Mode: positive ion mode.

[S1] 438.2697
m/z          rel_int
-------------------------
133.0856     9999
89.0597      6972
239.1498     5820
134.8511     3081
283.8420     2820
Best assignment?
Tentative composition C20H40NO9+. Confidence 0.52. The spectrum may be mixed. Retention time: 17.8 min. Collision energy 30.
Assigned peaks: 133.0856: C6H13O3+; 89.0597: C4H9O2+

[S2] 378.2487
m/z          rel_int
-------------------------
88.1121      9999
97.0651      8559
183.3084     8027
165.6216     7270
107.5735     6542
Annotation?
Tentative composition C18H36NO7+. Some main peaks are unassigned, so the spectrum may be mixed. The spectrum may be mixed. Retention time: 17.8 min. Collision energy 30.

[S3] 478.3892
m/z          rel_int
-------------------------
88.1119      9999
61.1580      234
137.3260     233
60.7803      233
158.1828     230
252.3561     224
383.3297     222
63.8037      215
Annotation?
Ion formula C29H52NO4+; adduct and structure open. Likely class: Steroids and steroid derivatives. Confidence 0.94. Retention time: 17.8 min. Collision energy 30.
Assigned peaks: 88.1119: C5H14N+

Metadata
MS platform: Thermo Orbitrap ID-X Tribrid
Study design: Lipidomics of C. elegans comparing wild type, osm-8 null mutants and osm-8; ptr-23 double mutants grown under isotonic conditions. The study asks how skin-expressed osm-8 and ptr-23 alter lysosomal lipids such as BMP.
Method: positive mode lipidomics, C18
Run type: pooled QC
This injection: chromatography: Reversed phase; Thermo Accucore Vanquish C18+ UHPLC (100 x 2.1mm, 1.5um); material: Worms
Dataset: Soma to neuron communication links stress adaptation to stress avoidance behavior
